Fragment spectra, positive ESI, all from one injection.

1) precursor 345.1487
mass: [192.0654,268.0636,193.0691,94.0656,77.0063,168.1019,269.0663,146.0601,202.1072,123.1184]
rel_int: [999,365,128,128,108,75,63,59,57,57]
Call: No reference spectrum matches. Formula candidates: C15H25N2O5S+ (70% of fragment height). Low-mass fragments fit 94.0656 C6H8N+. Eluted at 191 s.

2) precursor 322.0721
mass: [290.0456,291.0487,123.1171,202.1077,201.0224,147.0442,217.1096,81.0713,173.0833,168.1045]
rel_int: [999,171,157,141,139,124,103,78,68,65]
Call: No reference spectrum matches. Formula candidates: C13H17NNaO5S+ (64% of fragment height). Precursor loses CH4O to 290.0456. Eluted at 192 s.

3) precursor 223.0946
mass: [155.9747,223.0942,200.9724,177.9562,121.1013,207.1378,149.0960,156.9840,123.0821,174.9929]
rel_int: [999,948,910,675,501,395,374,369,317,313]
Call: Ion formula probably C10H16NaO4+. Some main peaks are unassigned, so the spectrum may be mixed. Eluted at 193 s.

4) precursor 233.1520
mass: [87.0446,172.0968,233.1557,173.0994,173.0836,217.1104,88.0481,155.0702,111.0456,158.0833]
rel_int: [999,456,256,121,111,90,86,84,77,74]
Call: Likely formula C13H22O2 ([M+Na]+, ion C13H22NaO2+). This ion alone may not settle the call. Eluted at 196 s.
Peak formulas, by exact mass: m/z 87.0446 C4H7O2+

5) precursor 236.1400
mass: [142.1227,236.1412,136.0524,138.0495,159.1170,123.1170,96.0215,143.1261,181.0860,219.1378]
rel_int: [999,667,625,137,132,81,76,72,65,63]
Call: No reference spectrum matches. No formula scored well. Low-mass fragments fit 159.1170 C12H15+. Eluted at 203 s.

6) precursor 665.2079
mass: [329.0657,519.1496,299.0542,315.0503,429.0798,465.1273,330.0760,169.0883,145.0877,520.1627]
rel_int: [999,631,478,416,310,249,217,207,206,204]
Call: Ion formula probably C31H37O16+. Class: Flavonoids. Eluted at 204 s.
Peak formulas, by exact mass: m/z 315.0503 C16H11O7+; m/z 329.0657 C17H13O7+; m/z 330.0760 C17H14O7+•; m/z 465.1273 C18H25O14+; m/z 519.1496 C25H27O12+

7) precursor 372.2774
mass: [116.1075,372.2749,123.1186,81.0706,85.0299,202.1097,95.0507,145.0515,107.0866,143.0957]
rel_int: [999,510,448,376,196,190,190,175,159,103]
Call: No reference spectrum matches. No formula scored well. Low-mass fragments fit 116.1075 C6H14NO+, 107.0866 C8H11+, 81.0706 C6H9+. Eluted at 205 s.

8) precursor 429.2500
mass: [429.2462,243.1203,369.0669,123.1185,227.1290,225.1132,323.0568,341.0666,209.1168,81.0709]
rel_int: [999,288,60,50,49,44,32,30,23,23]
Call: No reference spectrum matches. No formula scored well. Low-mass fragments fit 81.0709 C6H9+. Eluted at 209 s.

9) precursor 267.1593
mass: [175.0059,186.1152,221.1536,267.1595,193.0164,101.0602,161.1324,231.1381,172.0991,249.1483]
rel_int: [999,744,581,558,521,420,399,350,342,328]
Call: Likely formula C15H22O4 ([M+H]+, ion C15H23O4+). Some main peaks are unassigned, so the spectrum may be mixed. Eluted at 210 s.

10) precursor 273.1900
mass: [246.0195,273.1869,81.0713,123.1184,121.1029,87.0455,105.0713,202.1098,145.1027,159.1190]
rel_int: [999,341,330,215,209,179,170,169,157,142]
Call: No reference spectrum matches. No formula scored well. Eluted at 214 s.

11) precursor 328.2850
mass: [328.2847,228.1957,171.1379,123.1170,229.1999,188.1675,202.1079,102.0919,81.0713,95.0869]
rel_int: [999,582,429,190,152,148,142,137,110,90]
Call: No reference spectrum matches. Formula candidates: C19H38NO3+ (42% of fragment height). If right, neutral C19H37NO3, [M+H]+. If C19H38NO3+: peaks explained: 228.1957 C13H26NO2+, 171.1379 C10H19O2+, 102.0919 C5H12NO+. Eluted at 214 s.

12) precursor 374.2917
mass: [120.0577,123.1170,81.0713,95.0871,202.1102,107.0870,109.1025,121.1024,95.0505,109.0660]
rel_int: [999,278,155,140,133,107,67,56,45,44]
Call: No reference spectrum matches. Formula candidates: C20H40NO5+ (44% of fragment height). Eluted at 220 s.

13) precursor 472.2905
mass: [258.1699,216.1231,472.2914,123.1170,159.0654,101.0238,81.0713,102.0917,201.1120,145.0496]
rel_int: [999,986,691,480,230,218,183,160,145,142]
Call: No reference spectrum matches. No formula scored well. Low-mass fragments fit 102.0917 C5H12NO+, 101.0238 C4H5O3+. Eluted at 220 s.

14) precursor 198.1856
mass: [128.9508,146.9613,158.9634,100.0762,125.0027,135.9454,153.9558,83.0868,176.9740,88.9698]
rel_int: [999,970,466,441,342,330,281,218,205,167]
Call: Ion formula probably C12H24NO+. Possibly formed in the source. Some main peaks are unassigned, so the spectrum may be mixed. Eluted at 227 s.

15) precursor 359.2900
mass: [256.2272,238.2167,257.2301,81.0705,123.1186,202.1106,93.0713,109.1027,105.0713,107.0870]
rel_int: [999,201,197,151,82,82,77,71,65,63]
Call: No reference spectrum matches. Formula candidates: C19H39N2O4+ (47% of fragment height). Low-mass fragments fit 81.0705 C6H9+. Eluted at 230 s.

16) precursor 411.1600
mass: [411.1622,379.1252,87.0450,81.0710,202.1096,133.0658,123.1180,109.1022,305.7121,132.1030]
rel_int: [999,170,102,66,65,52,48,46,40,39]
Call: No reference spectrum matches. No formula scored well. Low-mass fragments fit 132.1030 C6H14NO2+, 109.1022 C8H13+, 87.0450 C4H7O2+. Eluted at 236 s.

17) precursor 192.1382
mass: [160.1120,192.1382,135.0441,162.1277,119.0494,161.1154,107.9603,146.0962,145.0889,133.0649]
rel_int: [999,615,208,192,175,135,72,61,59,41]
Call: Ion formula probably C12H18NO+. Eluted at 237 s.
Peak formulas, by exact mass: m/z 119.0494 C8H7O+; m/z 133.0649 C9H9O+; m/z 146.0962 C10H12N+; m/z 160.1120 C11H14N+; m/z 162.1277 C11H16N+; m/z 192.1382 C12H18NO+ (precursor)

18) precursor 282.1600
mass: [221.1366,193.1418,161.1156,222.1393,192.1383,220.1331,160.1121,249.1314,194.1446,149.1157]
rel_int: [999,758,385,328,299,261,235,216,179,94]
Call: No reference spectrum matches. No formula scored well. Low-mass fragments fit 160.1121 C11H14N+. Eluted at 240 s.

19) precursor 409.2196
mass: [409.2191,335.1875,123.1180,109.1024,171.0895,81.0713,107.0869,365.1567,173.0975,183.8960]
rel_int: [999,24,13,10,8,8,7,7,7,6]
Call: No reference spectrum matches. No formula scored well. Eluted at 242 s.

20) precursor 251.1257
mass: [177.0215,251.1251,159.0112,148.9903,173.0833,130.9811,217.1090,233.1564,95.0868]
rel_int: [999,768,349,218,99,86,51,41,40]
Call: Composition C12H20NaO4+; not identified further. This ion alone may not settle the call. Some main peaks are unassigned, so the spectrum may be mixed. Eluted at 245 s.

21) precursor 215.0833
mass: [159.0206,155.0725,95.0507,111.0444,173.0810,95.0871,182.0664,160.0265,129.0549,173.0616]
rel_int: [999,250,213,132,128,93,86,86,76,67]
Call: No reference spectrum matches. No formula scored well. Precursor loses C4H8 to 159.0206. Low-mass fragments fit 111.0444 C6H7O2+. Eluted at 256 s.

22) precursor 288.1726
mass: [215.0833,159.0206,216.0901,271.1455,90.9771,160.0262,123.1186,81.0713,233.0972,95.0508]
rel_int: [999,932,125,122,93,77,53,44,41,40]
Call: Ion formula probably C14H27NO3P+. This ion alone may not settle the call. Eluted at 257 s.
Peak formulas, by exact mass: m/z 159.0206 C6H8O3P+; m/z 215.0833 C10H16O3P+; m/z 271.1455 C14H24O3P+

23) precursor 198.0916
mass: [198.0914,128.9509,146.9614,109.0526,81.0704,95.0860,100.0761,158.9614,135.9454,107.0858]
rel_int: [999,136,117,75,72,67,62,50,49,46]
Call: Composition C13H12NO+; not identified further. A better scan would help confirm this. Eluted at 264 s.

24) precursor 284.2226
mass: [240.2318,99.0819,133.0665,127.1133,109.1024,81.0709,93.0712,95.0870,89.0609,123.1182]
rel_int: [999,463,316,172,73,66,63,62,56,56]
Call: Ion formula probably C16H30NO3+. Eluted at 268 s.
Peak formulas, by exact mass: m/z 81.0709 C6H9+; m/z 109.1024 C8H13+; m/z 240.2318 C15H30NO+

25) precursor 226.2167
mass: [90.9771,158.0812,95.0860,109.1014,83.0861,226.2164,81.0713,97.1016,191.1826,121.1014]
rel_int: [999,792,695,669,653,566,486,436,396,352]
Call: Likely formula C14H27NO ([M+H]+, ion C14H28NO+). Eluted at 279 s.

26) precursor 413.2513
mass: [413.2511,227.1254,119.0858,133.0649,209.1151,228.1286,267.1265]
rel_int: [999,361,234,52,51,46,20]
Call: Likely formula C20H38O7 ([M+Na]+, ion C20H38NaO7+). Eluted at 281 s.
Peak formulas, by exact mass: m/z 119.0858 C9H11+; m/z 133.0649 C9H9O+; m/z 209.1151 C10H18NaO3+; m/z 227.1254 C10H20NaO4+; m/z 413.2511 C20H38NaO7+ (precursor)

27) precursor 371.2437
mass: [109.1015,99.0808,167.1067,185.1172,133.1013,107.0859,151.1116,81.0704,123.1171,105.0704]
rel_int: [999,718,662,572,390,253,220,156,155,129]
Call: Likely formula C20H34O6 ([M+H]+, ion C20H35O6+). This ion alone may not settle the call. Eluted at 286 s.
Peak formulas, by exact mass: m/z 81.0704 C6H9+; m/z 99.0808 C6H11O+; m/z 105.0704 C8H9+; m/z 107.0859 C8H11+; m/z 109.1015 C8H13+; m/z 133.1013 C10H13+; m/z 151.1116 C10H15O+; m/z 167.1067 C10H15O2+; m/z 185.1172 C10H17O3+

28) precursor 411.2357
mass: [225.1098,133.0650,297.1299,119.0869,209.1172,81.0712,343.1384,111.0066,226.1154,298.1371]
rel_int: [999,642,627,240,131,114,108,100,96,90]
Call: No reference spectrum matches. No formula scored well. Eluted at 288 s.

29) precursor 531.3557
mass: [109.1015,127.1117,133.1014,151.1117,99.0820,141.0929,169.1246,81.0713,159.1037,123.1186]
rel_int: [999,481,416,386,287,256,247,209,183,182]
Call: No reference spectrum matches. No formula scored well. Low-mass fragments fit 133.1014 C10H13+, 109.1015 C8H13+. Eluted at 289 s.

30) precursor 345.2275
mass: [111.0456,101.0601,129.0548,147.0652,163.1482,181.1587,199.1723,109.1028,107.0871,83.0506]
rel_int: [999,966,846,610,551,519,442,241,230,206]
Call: Likely formula C18H32O6 ([M+H]+, ion C18H33O6+). Eluted at 293 s.
Peak formulas, by exact mass: m/z 101.0601 C5H9O2+; m/z 129.0548 C6H9O3+; m/z 147.0652 C6H11O4+; m/z 163.1482 C12H19+; m/z 181.1587 C12H21O+
Structure candidates for C18H32O6 [M+H]+, most likely first: O=C(O)CCCCCCCCCCCOC(=O)CCCCC(=O)O (in silico), p=0.12; other, p=0.88

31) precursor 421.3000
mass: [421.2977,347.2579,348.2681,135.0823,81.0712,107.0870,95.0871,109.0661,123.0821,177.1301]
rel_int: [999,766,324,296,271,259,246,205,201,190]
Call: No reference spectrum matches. No formula scored well. Eluted at 306 s.

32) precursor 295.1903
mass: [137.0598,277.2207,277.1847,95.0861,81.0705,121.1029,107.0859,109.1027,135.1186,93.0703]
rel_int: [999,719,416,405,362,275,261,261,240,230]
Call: Composition C17H27O4+; not identified further. Eluted at 307 s.

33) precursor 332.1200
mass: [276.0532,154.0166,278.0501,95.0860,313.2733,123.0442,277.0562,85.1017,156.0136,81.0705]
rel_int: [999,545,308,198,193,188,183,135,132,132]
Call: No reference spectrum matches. No formula scored well. Low-mass fragments fit 95.0860 C7H11+, 85.1017 C6H13+, 81.0705 C6H9+. Eluted at 307 s.

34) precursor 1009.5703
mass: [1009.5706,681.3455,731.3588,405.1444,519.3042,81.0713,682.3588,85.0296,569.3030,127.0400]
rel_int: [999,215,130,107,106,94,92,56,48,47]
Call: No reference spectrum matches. No formula scored well. Low-mass fragments fit 127.0400 C6H7O3+. Eluted at 313 s.

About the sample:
Organism or sample type: Zea mays
Instrument: Q-Exactive
Health: healthy
Method: Q-Exactive LC-MS/MS
Data set: 3D-Maize I
Repository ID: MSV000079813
